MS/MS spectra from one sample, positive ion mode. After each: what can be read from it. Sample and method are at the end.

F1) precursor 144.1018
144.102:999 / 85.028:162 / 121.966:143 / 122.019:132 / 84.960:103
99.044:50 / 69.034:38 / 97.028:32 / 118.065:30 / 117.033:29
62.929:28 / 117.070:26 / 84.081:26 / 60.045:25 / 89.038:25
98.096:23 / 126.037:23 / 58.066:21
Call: Ion formula probably C7H14NO2+. The call may need more than this one scan. Observed at 1.9 min.

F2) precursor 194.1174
194.117:999 [C11H16NO2+ (precursor)] / 135.044:664 [C8H7O2+ loss of C3H9N] / 58.066:206 [C3H8N+] / 107.049:53 [C7H7O+ loss of C4H9NO] / 176.070:52
145.028:51 / 177.055:50 / 148.075:32 [C9H10NO+ loss of C2H6O] / 133.101:28 [C10H13+ loss of CH3NO2]
Call: [M]+ of C11H16NO2; a weak lead is (4-carboxyphenyl)methyl-trimethylazanium, C[N+](C)(C)Cc1ccc(C(=O)O)cc1 or something close to it. Observed at 1.9 min.
Candidates for C11H16NO2 [M]+, with the chance of each: (4-carboxyphenyl)methyl-trimethylazanium, C[N+](C)(C)Cc1ccc(C(=O)O)cc1: 48%; (3-carboxyphenyl)methyl-trimethylazanium, C[N+](C)(C)Cc1cccc(C(=O)O)c1: 6%; not listed: 46%

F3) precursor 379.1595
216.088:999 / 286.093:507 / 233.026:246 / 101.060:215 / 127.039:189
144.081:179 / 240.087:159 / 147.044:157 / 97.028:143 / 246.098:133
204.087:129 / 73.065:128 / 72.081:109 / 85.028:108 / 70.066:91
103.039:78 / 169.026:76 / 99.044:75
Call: Composition C16H27O10+; not identified further. A better scan would help confirm this. Much of the strong signal is not assigned to this ion. Observed at 1.9 min.

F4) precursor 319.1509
277.129:999 [C13H17N4O3+ loss of CH2N2] / 319.151:643 [C14H19N6O3+ (precursor)] / 302.124:613 [C14H16N5O3+ loss of NH3] / 259.119:252 [C13H15N4O2+ loss of CH4N2O] / 146.060:210 [C9H8NO+]
188.071:138 [C11H10NO2+] / 172.039:113 [C10H6NO2+] / 231.076:109 [C12H11N2O3+ loss of C2H8N4] / 233.139:73 [C12H17N4O+ loss of C2H2N2O2] / 284.114:65 [C14H14N5O2+ loss of H2O + NH3]
278.131:62 / 130.065:54 [C9H8N+] / 84.081:47 [C5H10N+] / 70.065:45 [C4H8N+] / 132.044:44 [C8H6NO+]
187.086:42 [C11H11N2O+]
Call: Ion formula probably C14H19N6O3+. A better scan would help confirm this. Observed at 1.9 min.

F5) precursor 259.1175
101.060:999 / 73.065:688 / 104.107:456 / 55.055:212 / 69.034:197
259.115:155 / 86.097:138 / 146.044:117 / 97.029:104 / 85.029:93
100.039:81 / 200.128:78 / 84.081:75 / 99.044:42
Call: By mass alone: 104.107 C5H14NO+, 101.060 C5H9O2+, 100.039 C4H6NO2+, 97.029 C5H5O2+, 86.097 C5H12N+, 85.029 C4H5O2+, 84.081 C5H10N+, 73.065 C4H9O+, 69.034 C4H5O+, 55.055 C4H7+. Possible markers: 104.107 (choline). Observed at 1.9 min.

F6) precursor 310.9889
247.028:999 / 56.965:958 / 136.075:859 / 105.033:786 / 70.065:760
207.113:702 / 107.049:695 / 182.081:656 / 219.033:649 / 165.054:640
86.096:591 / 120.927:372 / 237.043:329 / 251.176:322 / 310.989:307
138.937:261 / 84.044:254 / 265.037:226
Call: By mass alone: 107.049 C7H7O+, 86.096 C5H12N+, 84.044 C4H6NO+, 70.065 C4H8N+. Possible markers: 86.096 (leucine or isoleucine immonium), 84.044 (glutamate or glutamine fragment), 70.065 (proline immonium). Observed at 1.9 min.

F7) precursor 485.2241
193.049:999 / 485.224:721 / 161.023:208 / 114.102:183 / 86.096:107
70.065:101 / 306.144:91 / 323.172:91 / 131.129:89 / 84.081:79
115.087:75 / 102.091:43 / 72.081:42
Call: By mass alone: 131.129 C5H15N4+, 115.087 C5H11N2O+, 114.102 C5H12N3+, 86.096 C5H12N+, 84.081 C5H10N+, 70.065 C4H8N+. Formula candidates: C21H33N4O9+, score 0.08. Observed at 2.0 min.

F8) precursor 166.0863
120.081:999 [C8H10N+ loss of CH2O2] / 147.044:591 / 166.085:304 [C9H12NO2+ (precursor)] / 119.049:192 [C8H7O+ loss of CH5NO] / 84.960:182
142.967:162 / 148.049:107 / 123.044:101 [C7H7O2+ loss of C2H5N] / 91.054:72 [C7H7+ loss of C2H5NO2] / 103.054:69 [C8H7+ loss of CH5NO2]
121.065:67 [C8H9O+ loss of CH3NO] / 119.085:56 / 95.049:54 [C6H7O+ loss of C3H5NO] / 137.096:53 / 107.049:52 [C7H7O+ loss of C2H5NO]
123.080:48 [C8H11O+ loss of HNCO] / 96.044:48 [C5H6NO+ loss of C4H6O] / 138.091:46 [C8H12NO+ loss of CO]
Call: C9H12NO2+; most likely C9H11NO2 as [M+H]+. No structure assigned. Observed at 1.9 min.
Candidates for C9H11NO2 [M+H]+, with the chance of each: Phenylalanine, NC(Cc1ccccc1)C(=O)O: 20%; 2,3,6,7-tetrahydro-1H-indole-2-carboxylic acid, O=C(O)C1CC2=C(CCC=C2)N1: 10%; 4,5-bis(ethenyl)-2,3-dihydro-1H-pyrrole-2-carboxylic acid, C=CC1=C(C=C)NC(C(=O)O)C1: 3%; not listed: 67%

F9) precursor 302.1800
100.051:999 [C3H6N3O+] / 86.096:195 [C5H12N+] / 84.081:117 [C5H10N+] / 154.061:113 [C6H8N3O2+] / 132.102:51 [C6H14NO2+]
102.055:45 / 70.065:45 [C4H8N+] / 243.171:43
Call: Ion formula probably C12H24N5O4+. Observed at 1.9 min.

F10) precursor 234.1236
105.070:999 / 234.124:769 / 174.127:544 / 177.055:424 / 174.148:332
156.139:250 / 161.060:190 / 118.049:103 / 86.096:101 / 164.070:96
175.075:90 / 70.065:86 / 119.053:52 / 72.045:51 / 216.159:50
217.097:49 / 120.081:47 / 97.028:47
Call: Ion formula probably C12H16N3O2+. The call may need more than this one scan. Observed at 2.0 min.

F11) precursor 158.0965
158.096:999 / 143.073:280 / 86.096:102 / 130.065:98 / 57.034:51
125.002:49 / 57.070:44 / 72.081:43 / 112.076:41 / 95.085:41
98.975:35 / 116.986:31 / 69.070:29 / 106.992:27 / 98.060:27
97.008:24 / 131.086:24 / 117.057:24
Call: Ion formula probably C11H12N+. May be an in-source fragment. Observed at 1.9 min.

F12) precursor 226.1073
226.107:999 [C11H16NO4+ (precursor)] / 112.039:544 [C5H6NO2+] / 86.096:282 [C5H12N+] / 84.044:118 [C4H6NO+] / 139.123:103
70.065:102 [C4H8N+] / 69.070:99 [C5H9+] / 203.058:98 / 84.080:47 [C5H10N+] / 199.074:46
197.128:44 / 167.071:38 [C9H11O3+ loss of C2H5NO] / 184.096:36 [C9H14NO3+ loss of C2H2O] / 113.060:35 [C6H9O2+] / 180.103:32 [C10H14NO2+ loss of CH2O2]
126.054:31 [C6H8NO2+] / 152.070:31 [C8H10NO2+ loss of C3H6O2] / 166.085:24 [C9H12NO2+ loss of C2H4O2]
Call: Ion formula probably C11H16NO4+. A better scan would help confirm this. Observed at 1.9 min.

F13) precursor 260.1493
146.045:999 [C5H8NO4+] / 100.039:593 [C4H6NO2+] / 101.060:219 [C5H9O2+] / 118.050:192 [C4H8NO3+] / 70.065:178 [C4H8N+]
73.065:164 [C4H9O+] / 86.096:158 [C5H12N+] / 174.040:131 [C6H8NO5+ loss of C6H14] / 69.070:126 [C5H9+] / 214.143:113 [C11H20NO3+ loss of CH2O2]
84.081:61 [C5H10N+] / 158.060:60 [C10H8NO+] / 188.070:54 / 125.096:48 [C8H13O+] / 55.055:46 [C4H7+]
260.148:42 [C12H22NO5+ (precursor)]
Call: Ion formula probably C12H22NO5+. Observed at 1.9 min.

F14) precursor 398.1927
398.190:999 [C18H28N3O7+ (precursor)] / 110.071:763 [C5H8N3+] / 156.076:327 [C6H10N3O2+] / 308.194:319 / 352.187:293 [C17H26N3O5+ loss of CH2O2]
70.066:238 [C4H8N+] / 95.061:192 [C5H7N2+] / 86.097:188 [C5H12N+] / 184.074:184 [C9H12O4+•] / 165.055:108 [C9H9O3+]
72.081:90 [C4H10N+] / 286.151:88 [C13H22N2O5+•] / 354.203:75 [C17H28N3O5+ loss of CO2] / 112.087:74 [C5H10N3+] / 116.071:63 [C5H10NO2+]
107.049:58 [C7H7O+] / 133.049:54 [C5H9O4+] / 81.034:54 [C5H5O+]
Call: C18H28N3O7+; most likely C18H27N3O7 as [M+H]+. No structure assigned. A better scan would help confirm this. Observed at 2.0 min.

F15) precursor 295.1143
150.077:999 [C6H8N5+] / 136.076:851 [C8H10NO+] / 120.081:391 [C8H10N+] / 166.086:186 / 84.044:87 [C4H6NO+]
119.049:53 / 86.096:50 [C5H12N+]
Call: C11H15N6O4+; most likely C11H14N6O4 as [M+H]+. No structure assigned. A better scan would help confirm this. Observed at 1.9 min.
Candidates for C11H14N6O4 [M+H]+, with the chance of each: COC(=O)C(NC(=O)Nc1ncnc2nc[nH]c12)C(C)O (in silico): 17%; not listed: 83%

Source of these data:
Source given for the study: C57BL/6N
Instrument: Q Exactive
Sample: method: C18 reverse phase, positive mode, Q Exactive; extract: methanol-water (1:1); material: control food; latitude and longitude as deposited: 42.06 N, 87.67 W; time: post stress
Data set: ONR Primary - Stool
Repository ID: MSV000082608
